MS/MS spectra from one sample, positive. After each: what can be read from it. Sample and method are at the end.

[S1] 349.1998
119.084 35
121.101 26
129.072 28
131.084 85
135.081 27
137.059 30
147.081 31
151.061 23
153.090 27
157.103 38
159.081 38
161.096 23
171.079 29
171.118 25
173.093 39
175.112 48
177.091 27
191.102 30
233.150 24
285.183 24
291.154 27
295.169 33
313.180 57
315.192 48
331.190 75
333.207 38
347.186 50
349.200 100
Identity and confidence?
Likely formula C20H28O5 ([M+H]+, ion C20H29O5+). Retention time: 3.2 min.

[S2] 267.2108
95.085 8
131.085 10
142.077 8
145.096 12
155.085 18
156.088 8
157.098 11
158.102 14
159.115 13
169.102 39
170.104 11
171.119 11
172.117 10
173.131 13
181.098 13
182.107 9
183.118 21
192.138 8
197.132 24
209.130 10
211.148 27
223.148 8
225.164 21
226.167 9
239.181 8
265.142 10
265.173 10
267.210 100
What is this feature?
Tentative composition C20H27+. Possibly formed in the source. Retention time: 3.4 min.
Fragment ions: m/z 95.085 C7H11+; m/z 131.085 C10H11+; m/z 142.077 C11H10+•; m/z 155.085 C12H11+; m/z 169.102 C13H13+ (C7H14 lost); m/z 183.118 C14H15+ (C6H12 lost); m/z 197.132 C15H17+ (C5H10 lost); m/z 211.148 C16H19+ (C4H8 lost); m/z 223.148 C17H19+ (C3H8 lost); m/z 225.164 C17H21+ (C3H6 lost); m/z 239.181 C18H23+ (C2H4 lost); m/z 267.210 C20H27+ precursor

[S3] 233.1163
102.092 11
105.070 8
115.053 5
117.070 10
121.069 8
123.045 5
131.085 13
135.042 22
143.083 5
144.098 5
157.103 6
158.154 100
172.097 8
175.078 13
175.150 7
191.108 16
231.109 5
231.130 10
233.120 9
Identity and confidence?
By mass alone: 117.070 C9H9+, 105.070 C8H9+. Retention time: 3.3 min.

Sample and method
Organism: Cyanobacteria
Instrument: maXis
Data set: Cyanobacteria Plate 32 33 34
